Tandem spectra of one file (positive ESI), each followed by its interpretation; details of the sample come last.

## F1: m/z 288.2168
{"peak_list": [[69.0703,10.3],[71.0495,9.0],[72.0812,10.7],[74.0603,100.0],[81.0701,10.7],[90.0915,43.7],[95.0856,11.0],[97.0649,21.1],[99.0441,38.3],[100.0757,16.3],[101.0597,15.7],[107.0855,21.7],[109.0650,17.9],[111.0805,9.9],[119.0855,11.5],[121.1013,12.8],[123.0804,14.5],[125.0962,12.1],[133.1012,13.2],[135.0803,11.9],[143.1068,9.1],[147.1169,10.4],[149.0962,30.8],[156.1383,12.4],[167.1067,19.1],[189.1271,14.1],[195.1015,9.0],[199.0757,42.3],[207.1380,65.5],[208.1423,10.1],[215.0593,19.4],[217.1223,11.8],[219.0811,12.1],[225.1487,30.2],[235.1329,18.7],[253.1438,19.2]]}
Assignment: Ion formula probably C15H30NO4+. A better scan would help confirm this. Eluted at 123 s.
Peak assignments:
  m/z 225.1487 C13H21O3+
  m/z 207.1380 C13H19O2+
  m/z 189.1271 C13H17O+
  m/z 156.1383 C9H18NO+
  m/z 149.0962 C10H13O+
  m/z 147.1169 C11H15+
  m/z 143.1068 C8H15O2+
  m/z 135.0803 C9H11O+
  m/z 133.1012 C10H13+
  m/z 125.0962 C8H13O+
  m/z 123.0804 C8H11O+
  m/z 121.1013 C9H13+
  m/z 119.0855 C9H11+
  m/z 111.0805 C7H11O+
  m/z 109.0650 C7H9O+
  m/z 107.0855 C8H11+
  m/z 101.0597 C5H9O2+
  m/z 99.0441 C5H7O2+
  m/z 97.0649 C6H9O+
  m/z 95.0856 C7H11+
  m/z 81.0701 C6H9+
  m/z 71.0495 C4H7O+
  m/z 69.0703 C5H9+

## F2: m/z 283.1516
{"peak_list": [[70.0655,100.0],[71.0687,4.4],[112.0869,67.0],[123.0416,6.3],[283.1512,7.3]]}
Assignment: Tentative formulas, best first: C11H19N6O3+ (score 0.81, explains 86%). Top candidate: [M+H]+ of C11H18N6O3. If C11H19N6O3+: fragments: 112.0869 C5H10N3+, 70.0655 C4H8N+. Eluted at 125 s.

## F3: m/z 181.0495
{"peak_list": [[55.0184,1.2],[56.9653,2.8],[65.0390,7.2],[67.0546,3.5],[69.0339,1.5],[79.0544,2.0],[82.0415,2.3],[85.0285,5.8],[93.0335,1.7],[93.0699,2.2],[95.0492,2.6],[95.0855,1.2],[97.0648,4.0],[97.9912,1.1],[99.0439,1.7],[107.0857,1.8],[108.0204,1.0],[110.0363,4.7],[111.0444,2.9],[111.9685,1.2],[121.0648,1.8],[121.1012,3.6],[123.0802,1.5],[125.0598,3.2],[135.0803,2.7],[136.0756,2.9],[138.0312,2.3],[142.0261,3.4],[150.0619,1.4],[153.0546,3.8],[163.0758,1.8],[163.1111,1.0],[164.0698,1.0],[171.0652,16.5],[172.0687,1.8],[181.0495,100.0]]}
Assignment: [M+H-H2O]+ of C9H10O5; best candidate, uncertain: Syringic acid, COc1cc(C(=O)O)cc(OC)c1O. Eluted at 126 s.
Ranked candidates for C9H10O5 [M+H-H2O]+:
  Syringic acid, COc1cc(C(=O)O)cc(OC)c1O 57%
  3-Hydroxy-4,5-dimethoxybenzoic acid, COc1cc(C(=O)O)cc(O)c1OC 5%
  none of these 38%
Peak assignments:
  m/z 181.0495 precursor
  m/z 153.0546 C8H9O3+
  m/z 142.0261 C6H6O4+•
  m/z 138.0312 C7H6O3+•
  m/z 125.0598 C7H9O2+
  m/z 111.0444 C6H7O2+
  m/z 110.0363 C6H6O2+•
  m/z 99.0439 C5H7O2+
  m/z 97.0648 C6H9O+
  m/z 95.0492 C6H7O+
  m/z 93.0699 C7H9+
  m/z 93.0335 C6H5O+
  m/z 85.0285 C4H5O2+
  m/z 79.0544 C6H7+
  m/z 69.0339 C4H5O+
  m/z 67.0546 C5H7+
  m/z 65.0390 C5H5+
  m/z 55.0184 C3H3O+

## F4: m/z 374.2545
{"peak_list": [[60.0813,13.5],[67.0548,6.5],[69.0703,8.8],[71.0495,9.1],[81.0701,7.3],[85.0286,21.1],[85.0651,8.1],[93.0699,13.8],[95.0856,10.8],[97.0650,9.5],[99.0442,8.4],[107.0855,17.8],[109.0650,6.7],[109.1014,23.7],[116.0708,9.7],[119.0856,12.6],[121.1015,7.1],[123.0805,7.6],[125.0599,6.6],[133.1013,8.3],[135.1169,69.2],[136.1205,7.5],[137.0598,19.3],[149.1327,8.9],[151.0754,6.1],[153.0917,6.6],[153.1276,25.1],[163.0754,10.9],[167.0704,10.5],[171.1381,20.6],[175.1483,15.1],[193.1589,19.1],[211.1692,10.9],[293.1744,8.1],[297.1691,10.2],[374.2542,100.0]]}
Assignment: Ion formula probably C19H36NO6+. Eluted at 130 s.
Peak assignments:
  m/z 374.2542 precursor
  m/z 297.1691 C16H25O5+
  m/z 293.1744 C17H25O4+
  m/z 211.1692 C13H23O2+
  m/z 193.1589 C13H21O+
  m/z 175.1483 C13H19+
  m/z 171.1381 C10H19O2+
  m/z 167.0704 C9H11O3+
  m/z 163.0754 C10H11O2+
  m/z 153.1276 C10H17O+
  m/z 153.0917 C9H13O2+
  m/z 151.0754 C9H11O2+
  m/z 149.1327 C11H17+
  m/z 137.0598 C8H9O2+
  m/z 135.1169 C10H15+
  m/z 133.1013 C10H13+
  m/z 125.0599 C7H9O2+
  m/z 123.0805 C8H11O+
  m/z 121.1015 C9H13+
  m/z 119.0856 C9H11+
  m/z 116.0708 C5H10NO2+
  m/z 109.1014 C8H13+
  m/z 109.0650 C7H9O+
  m/z 107.0855 C8H11+
  m/z 99.0442 C5H7O2+
  m/z 97.0650 C6H9O+
  m/z 95.0856 C7H11+
  m/z 93.0699 C7H9+
  m/z 85.0651 C5H9O+
  m/z 85.0286 C4H5O2+
  m/z 81.0701 C6H9+
  m/z 71.0495 C4H7O+
  m/z 69.0703 C5H9+
  m/z 67.0548 C5H7+
  m/z 60.0813 C3H10N+

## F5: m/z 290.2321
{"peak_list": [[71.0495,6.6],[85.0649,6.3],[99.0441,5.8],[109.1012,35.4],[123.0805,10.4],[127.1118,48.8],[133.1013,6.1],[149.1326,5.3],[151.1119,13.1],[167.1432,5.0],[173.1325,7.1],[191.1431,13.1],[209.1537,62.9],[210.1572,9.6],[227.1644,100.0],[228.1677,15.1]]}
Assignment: Likely formula C15H28O4 ([M+NH4]+, ion C15H32NO4+). Eluted at 134 s.
Peak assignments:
  m/z 227.1644 C13H23O3+
  m/z 209.1537 C13H21O2+
  m/z 191.1431 C13H19O+
  m/z 173.1325 C13H17+
  m/z 151.1119 C10H15O+
  m/z 149.1326 C11H17+
  m/z 133.1013 C10H13+
  m/z 127.1118 C8H15O+
  m/z 123.0805 C8H11O+
  m/z 109.1012 C8H13+
  m/z 99.0441 C5H7O2+
  m/z 85.0649 C5H9O+
  m/z 71.0495 C4H7O+

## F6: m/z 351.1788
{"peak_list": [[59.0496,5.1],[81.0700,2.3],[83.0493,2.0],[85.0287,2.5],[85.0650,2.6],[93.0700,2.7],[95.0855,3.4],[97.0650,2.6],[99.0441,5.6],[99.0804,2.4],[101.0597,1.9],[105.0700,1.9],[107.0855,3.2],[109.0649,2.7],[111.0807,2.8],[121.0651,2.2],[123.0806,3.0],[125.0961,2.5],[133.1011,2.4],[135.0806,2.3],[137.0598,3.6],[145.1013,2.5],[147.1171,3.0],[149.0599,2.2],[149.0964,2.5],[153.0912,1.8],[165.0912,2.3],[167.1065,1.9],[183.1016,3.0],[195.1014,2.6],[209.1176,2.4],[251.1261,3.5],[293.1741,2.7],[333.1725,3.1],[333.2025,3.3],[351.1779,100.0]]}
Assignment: Likely formula C17H28O6 ([M+Na]+, ion C17H28NaO6+). A better scan would help confirm this. Eluted at 137 s.
Peak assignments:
  m/z 351.1779 precursor
  m/z 251.1261 C12H20NaO4+
  m/z 209.1176 C12H17O3+
  m/z 195.1014 C11H15O3+
  m/z 183.1016 C10H15O3+
  m/z 167.1065 C10H15O2+
  m/z 165.0912 C10H13O2+
  m/z 153.0912 C9H13O2+
  m/z 149.0964 C10H13O+
  m/z 149.0599 C9H9O2+
  m/z 147.1171 C11H15+
  m/z 145.1013 C11H13+
  m/z 137.0598 C8H9O2+
  m/z 135.0806 C9H11O+
  m/z 133.1011 C10H13+
  m/z 125.0961 C8H13O+
  m/z 123.0806 C8H11O+
  m/z 121.0651 C8H9O+
  m/z 111.0807 C7H11O+
  m/z 109.0649 C7H9O+
  m/z 107.0855 C8H11+
  m/z 105.0700 C8H9+
  m/z 101.0597 C5H9O2+
  m/z 99.0804 C6H11O+
  m/z 99.0441 C5H7O2+
  m/z 97.0650 C6H9O+
  m/z 95.0855 C7H11+
  m/z 93.0700 C7H9+
  m/z 85.0650 C5H9O+
  m/z 85.0287 C4H5O2+
  m/z 83.0493 C5H7O+
  m/z 81.0700 C6H9+
  m/z 59.0496 C3H7O+

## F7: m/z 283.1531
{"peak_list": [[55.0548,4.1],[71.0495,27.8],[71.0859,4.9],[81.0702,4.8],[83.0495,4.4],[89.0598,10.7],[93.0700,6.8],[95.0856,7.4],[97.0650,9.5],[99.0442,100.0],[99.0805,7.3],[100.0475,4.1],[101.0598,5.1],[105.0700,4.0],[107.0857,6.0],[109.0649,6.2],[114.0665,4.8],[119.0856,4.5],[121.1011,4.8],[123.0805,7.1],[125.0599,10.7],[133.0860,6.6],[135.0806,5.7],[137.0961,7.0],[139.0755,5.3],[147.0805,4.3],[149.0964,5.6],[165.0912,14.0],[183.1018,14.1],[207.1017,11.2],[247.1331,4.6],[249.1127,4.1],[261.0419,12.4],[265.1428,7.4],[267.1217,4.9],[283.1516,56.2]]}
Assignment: Tentative formulas, best first: C15H23O5+ (score 0.82, explains 95%). If C15H23O5+: main product ions: 267.1217 C14H19O5+, 265.1428 C15H21O4+, 249.1127 C14H17O4+, 247.1331 C15H19O3+, 207.1017 C12H15O3+, 183.1018 C10H15O3+, 165.0912 C10H13O2+, 149.0964 C10H13O+, 147.0805 C10H11O+, 139.0755 C8H11O2+, 137.0961 C9H13O+, 135.0806 C9H11O+, 133.0860 C6H13O3+, 125.0599 C7H9O2+, 123.0805 C8H11O+, 121.1011 C9H13+, 119.0856 C9H11+, 109.0649 C7H9O+, 107.0857 C8H11+, 105.0700 C8H9+, 101.0598 C5H9O2+, 99.0805 C6H11O+, 99.0442 C5H7O2+, 97.0650 C6H9O+, 95.0856 C7H11+, 93.0700 C7H9+, 89.0598 C4H9O2+, 83.0495 C5H7O+, 81.0702 C6H9+, 71.0859 C5H11+, 71.0495 C4H7O+, 55.0548 C4H7+. Eluted at 137 s.

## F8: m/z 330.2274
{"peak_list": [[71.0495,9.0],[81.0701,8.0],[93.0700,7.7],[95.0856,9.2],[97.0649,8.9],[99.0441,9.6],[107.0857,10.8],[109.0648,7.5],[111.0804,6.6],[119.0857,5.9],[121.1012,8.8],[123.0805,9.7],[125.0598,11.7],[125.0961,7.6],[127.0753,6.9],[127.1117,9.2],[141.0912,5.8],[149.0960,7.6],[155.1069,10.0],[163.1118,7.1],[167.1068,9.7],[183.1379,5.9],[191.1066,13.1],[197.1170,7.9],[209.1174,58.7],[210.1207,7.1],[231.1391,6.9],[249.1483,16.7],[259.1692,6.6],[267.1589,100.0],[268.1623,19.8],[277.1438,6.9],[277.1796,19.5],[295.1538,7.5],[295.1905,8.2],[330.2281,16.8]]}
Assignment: Likely formula C17H28O5 ([M+NH4]+, ion C17H32NO5+). Eluted at 138 s.
Ranked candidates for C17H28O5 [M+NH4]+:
  Arteether, CCOC1OC2OC3(C)CCC4C(C)CCC(C1C)C24OO3 22%
  none of these 78%
Peak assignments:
  m/z 330.2281 precursor
  m/z 295.1905 C17H27O4+
  m/z 277.1796 C17H25O3+
  m/z 267.1589 C15H23O4+
  m/z 259.1692 C17H23O2+
  m/z 249.1483 C15H21O3+
  m/z 231.1391 C15H19O2+
  m/z 197.1170 C11H17O3+
  m/z 183.1379 C11H19O2+
  m/z 167.1068 C10H15O2+
  m/z 163.1118 C11H15O+
  m/z 155.1069 C9H15O2+
  m/z 149.0960 C10H13O+
  m/z 141.0912 C8H13O2+
  m/z 127.1117 C8H15O+
  m/z 127.0753 C7H11O2+
  m/z 125.0961 C8H13O+
  m/z 125.0598 C7H9O2+
  m/z 123.0805 C8H11O+
  m/z 121.1012 C9H13+
  m/z 119.0857 C9H11+
  m/z 111.0804 C7H11O+
  m/z 109.0648 C7H9O+
  m/z 107.0857 C8H11+
  m/z 99.0441 C5H7O2+
  m/z 97.0649 C6H9O+
  m/z 95.0856 C7H11+
  m/z 93.0700 C7H9+
  m/z 81.0701 C6H9+
  m/z 71.0495 C4H7O+

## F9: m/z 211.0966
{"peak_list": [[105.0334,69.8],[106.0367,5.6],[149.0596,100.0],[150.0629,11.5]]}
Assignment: [M+H]+ of C11H14O4; a weak lead is 2-(2-Hydroxyethoxy)ethyl benzoate, O=C(OCCOCCO)c1ccccc1 or something close to it. Eluted at 146 s.
Ranked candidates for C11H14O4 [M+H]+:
  2-(2-Hydroxyethoxy)ethyl benzoate, O=C(OCCOCCO)c1ccccc1 44%
  none of these 56%
Peak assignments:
  m/z 149.0596 C9H9O2+
  m/z 105.0334 C7H5O+

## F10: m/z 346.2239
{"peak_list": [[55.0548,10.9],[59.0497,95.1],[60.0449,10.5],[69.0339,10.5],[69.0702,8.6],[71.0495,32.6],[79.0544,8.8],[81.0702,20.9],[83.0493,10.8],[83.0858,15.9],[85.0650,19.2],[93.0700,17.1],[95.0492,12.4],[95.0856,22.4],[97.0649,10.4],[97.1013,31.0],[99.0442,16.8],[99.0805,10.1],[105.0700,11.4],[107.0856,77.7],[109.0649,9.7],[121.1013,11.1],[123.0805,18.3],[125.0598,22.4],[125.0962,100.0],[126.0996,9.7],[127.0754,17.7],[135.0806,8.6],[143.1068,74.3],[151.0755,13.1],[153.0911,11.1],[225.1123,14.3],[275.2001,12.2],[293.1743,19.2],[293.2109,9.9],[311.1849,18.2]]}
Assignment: Likely formula C17H28O6 ([M+NH4]+, ion C17H32NO6+). Eluted at 150 s.
Peak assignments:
  m/z 311.1849 C17H27O5+
  m/z 293.1743 C17H25O4+
  m/z 153.0911 C9H13O2+
  m/z 151.0755 C9H11O2+
  m/z 143.1068 C8H15O2+
  m/z 135.0806 C9H11O+
  m/z 127.0754 C7H11O2+
  m/z 125.0962 C8H13O+
  m/z 125.0598 C7H9O2+
  m/z 123.0805 C8H11O+
  m/z 121.1013 C9H13+
  m/z 109.0649 C7H9O+
  m/z 107.0856 C8H11+
  m/z 105.0700 C8H9+
  m/z 99.0805 C6H11O+
  m/z 99.0442 C5H7O2+
  m/z 97.1013 C7H13+
  m/z 97.0649 C6H9O+
  m/z 95.0856 C7H11+
  m/z 95.0492 C6H7O+
  m/z 93.0700 C7H9+
  m/z 85.0650 C5H9O+
  m/z 83.0858 C6H11+
  m/z 83.0493 C5H7O+
  m/z 81.0702 C6H9+
  m/z 79.0544 C6H7+
  m/z 71.0495 C4H7O+
  m/z 69.0702 C5H9+
  m/z 69.0339 C4H5O+
  m/z 59.0497 C3H7O+
  m/z 55.0548 C4H7+

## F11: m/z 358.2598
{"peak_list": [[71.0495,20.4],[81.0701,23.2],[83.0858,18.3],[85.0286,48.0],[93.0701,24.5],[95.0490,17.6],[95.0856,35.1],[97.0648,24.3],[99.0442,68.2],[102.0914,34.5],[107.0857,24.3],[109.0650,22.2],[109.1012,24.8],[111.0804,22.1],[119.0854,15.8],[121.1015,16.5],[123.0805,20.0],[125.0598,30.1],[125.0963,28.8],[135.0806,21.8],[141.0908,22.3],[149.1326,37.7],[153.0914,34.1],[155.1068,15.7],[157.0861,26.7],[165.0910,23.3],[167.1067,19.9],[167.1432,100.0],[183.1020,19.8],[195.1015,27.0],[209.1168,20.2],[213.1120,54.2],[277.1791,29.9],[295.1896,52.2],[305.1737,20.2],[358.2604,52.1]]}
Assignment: Ion formula probably C19H36NO5+. Eluted at 151 s.
Peak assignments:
  m/z 358.2604 precursor
  m/z 295.1896 C17H27O4+
  m/z 277.1791 C17H25O3+
  m/z 213.1120 C11H17O4+
  m/z 195.1015 C11H15O3+
  m/z 183.1020 C10H15O3+
  m/z 167.1432 C11H19O+
  m/z 167.1067 C10H15O2+
  m/z 165.0910 C10H13O2+
  m/z 157.0861 C8H13O3+
  m/z 155.1068 C9H15O2+
  m/z 153.0914 C9H13O2+
  m/z 149.1326 C11H17+
  m/z 141.0908 C8H13O2+
  m/z 135.0806 C9H11O+
  m/z 125.0963 C8H13O+
  m/z 125.0598 C7H9O2+
  m/z 123.0805 C8H11O+
  m/z 121.1015 C9H13+
  m/z 119.0854 C9H11+
  m/z 111.0804 C7H11O+
  m/z 109.1012 C8H13+
  m/z 109.0650 C7H9O+
  m/z 107.0857 C8H11+
  m/z 99.0442 C5H7O2+
  m/z 97.0648 C6H9O+
  m/z 95.0856 C7H11+
  m/z 95.0490 C6H7O+
  m/z 93.0701 C7H9+
  m/z 85.0286 C4H5O2+
  m/z 83.0858 C6H11+
  m/z 81.0701 C6H9+
  m/z 71.0495 C4H7O+

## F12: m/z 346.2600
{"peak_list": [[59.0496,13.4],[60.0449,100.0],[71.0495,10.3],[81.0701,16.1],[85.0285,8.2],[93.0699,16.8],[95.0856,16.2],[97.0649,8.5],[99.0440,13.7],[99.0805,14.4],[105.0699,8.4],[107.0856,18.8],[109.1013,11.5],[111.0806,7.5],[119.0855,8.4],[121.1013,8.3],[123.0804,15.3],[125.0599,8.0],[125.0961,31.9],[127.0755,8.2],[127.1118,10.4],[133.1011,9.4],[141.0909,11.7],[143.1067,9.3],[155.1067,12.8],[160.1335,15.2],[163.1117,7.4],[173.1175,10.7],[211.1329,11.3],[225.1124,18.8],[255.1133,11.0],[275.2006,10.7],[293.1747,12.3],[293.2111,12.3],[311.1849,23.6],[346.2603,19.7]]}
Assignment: Ion formula probably C18H36NO5+. A better scan would help confirm this. Eluted at 155 s.
Peak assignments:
  m/z 346.2603 precursor
  m/z 293.2111 C18H29O3+
  m/z 275.2006 C18H27O2+
  m/z 173.1175 C9H17O3+
  m/z 163.1117 C11H15O+
  m/z 160.1335 C8H18NO2+
  m/z 155.1067 C9H15O2+
  m/z 143.1067 C8H15O2+
  m/z 141.0909 C8H13O2+
  m/z 133.1011 C10H13+
  m/z 127.1118 C8H15O+
  m/z 127.0755 C7H11O2+
  m/z 125.0961 C8H13O+
  m/z 125.0599 C7H9O2+
  m/z 123.0804 C8H11O+
  m/z 121.1013 C9H13+
  m/z 119.0855 C9H11+
  m/z 111.0806 C7H11O+
  m/z 109.1013 C8H13+
  m/z 107.0856 C8H11+
  m/z 105.0699 C8H9+
  m/z 99.0805 C6H11O+
  m/z 99.0440 C5H7O2+
  m/z 97.0649 C6H9O+
  m/z 95.0856 C7H11+
  m/z 93.0699 C7H9+
  m/z 85.0285 C4H5O2+
  m/z 81.0701 C6H9+
  m/z 71.0495 C4H7O+
  m/z 59.0496 C3H7O+

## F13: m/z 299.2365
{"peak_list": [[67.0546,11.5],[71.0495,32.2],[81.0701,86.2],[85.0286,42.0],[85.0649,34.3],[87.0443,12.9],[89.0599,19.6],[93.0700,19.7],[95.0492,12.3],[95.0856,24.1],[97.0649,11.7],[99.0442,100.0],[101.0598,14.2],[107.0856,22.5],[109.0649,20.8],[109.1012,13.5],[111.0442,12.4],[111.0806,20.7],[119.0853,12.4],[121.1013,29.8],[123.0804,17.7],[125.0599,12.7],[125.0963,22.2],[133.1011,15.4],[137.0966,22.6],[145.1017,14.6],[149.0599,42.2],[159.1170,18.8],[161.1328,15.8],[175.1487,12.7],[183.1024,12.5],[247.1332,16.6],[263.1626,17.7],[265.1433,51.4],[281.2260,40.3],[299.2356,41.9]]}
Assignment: Ion formula probably C21H31O+. Eluted at 160 s.
Peak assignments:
  m/z 299.2356 precursor
  m/z 281.2260 C21H29+
  m/z 175.1487 C13H19+
  m/z 161.1328 C12H17+
  m/z 159.1170 C12H15+
  m/z 145.1017 C11H13+
  m/z 137.0966 C9H13O+
  m/z 133.1011 C10H13+
  m/z 125.0963 C8H13O+
  m/z 123.0804 C8H11O+
  m/z 121.1013 C9H13+
  m/z 119.0853 C9H11+
  m/z 111.0806 C7H11O+
  m/z 109.1012 C8H13+
  m/z 109.0649 C7H9O+
  m/z 107.0856 C8H11+
  m/z 97.0649 C6H9O+
  m/z 95.0856 C7H11+
  m/z 95.0492 C6H7O+
  m/z 93.0700 C7H9+
  m/z 85.0649 C5H9O+
  m/z 81.0701 C6H9+
  m/z 71.0495 C4H7O+
  m/z 67.0546 C5H7+

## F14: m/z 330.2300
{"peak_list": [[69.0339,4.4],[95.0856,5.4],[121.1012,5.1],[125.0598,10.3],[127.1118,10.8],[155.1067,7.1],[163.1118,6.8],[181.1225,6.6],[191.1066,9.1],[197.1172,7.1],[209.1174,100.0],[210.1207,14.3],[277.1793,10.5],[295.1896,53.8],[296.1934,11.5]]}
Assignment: Likely formula C17H28O5 ([M+NH4]+, ion C17H32NO5+). Much of the strong signal is not assigned to this ion. Eluted at 167 s.

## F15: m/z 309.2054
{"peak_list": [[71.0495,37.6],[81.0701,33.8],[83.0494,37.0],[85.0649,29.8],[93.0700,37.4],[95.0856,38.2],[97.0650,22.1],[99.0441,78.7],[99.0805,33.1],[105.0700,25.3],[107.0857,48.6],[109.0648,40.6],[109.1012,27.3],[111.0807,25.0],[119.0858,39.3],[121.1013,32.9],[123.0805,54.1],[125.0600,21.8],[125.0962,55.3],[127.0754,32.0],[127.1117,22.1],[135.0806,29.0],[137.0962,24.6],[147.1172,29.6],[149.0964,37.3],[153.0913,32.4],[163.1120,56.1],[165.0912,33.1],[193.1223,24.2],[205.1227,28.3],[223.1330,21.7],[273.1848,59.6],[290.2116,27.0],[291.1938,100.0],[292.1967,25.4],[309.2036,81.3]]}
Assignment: Precursor loses H2O to 291.1938, 2 H2O to 273.1848. Low-mass fragments fit 163.1120 C11H15O+, 149.0964 C10H13O+, 147.1172 C11H15+, 137.0962 C9H13O+, 135.0806 C9H11O+, 125.0962 C8H13O+, 125.0600 C7H9O2+, 123.0805 C8H11O+, 121.1013 C9H13+, 119.0858 C9H11+, 111.0807 C7H11O+, 109.1012 C8H13+, 109.0648 C7H9O+, 107.0857 C8H11+, 105.0700 C8H9+, 99.0805 C6H11O+, 99.0441 C5H7O2+, 97.0650 C6H9O+, 95.0856 C7H11+, 93.0700 C7H9+, 85.0649 C5H9O+, 83.0494 C5H7O+, 81.0701 C6H9+, 71.0495 C4H7O+. Eluted at 172 s.

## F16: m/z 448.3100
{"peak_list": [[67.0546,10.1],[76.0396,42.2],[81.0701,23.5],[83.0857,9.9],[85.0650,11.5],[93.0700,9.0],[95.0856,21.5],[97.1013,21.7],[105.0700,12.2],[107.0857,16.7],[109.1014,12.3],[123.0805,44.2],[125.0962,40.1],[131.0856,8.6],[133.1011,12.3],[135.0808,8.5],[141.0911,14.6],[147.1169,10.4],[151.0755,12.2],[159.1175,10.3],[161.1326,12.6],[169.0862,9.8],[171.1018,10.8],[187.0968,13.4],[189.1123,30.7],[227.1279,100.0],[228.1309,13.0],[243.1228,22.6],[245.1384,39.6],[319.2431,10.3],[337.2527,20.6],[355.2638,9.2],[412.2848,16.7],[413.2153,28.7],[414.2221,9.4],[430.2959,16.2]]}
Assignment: Low-mass fragments fit 171.1018 C9H15O3+, 161.1326 C12H17+, 159.1175 C12H15+, 147.1169 C11H15+, 141.0911 C8H13O2+, 135.0808 C9H11O+, 133.1011 C10H13+, 131.0856 C10H11+, 125.0962 C8H13O+, 123.0805 C8H11O+, 109.1014 C8H13+, 107.0857 C8H11+, 105.0700 C8H9+, 97.1013 C7H13+, 95.0856 C7H11+, 93.0700 C7H9+, 85.0650 C5H9O+, 83.0857 C6H11+, 81.0701 C6H9+, 76.0396 C2H6NO2+, 67.0546 C5H7+. Tentative formulas, best first: C23H46NO5S+ (score 0.29, explains 78%). Eluted at 174 s.

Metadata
Sample origin: Homo sapiens
Acquired on: Q Exactive
Material: feces
Method: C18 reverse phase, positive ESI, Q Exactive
Extract: ethanol-water (9:1)
Time: day 1
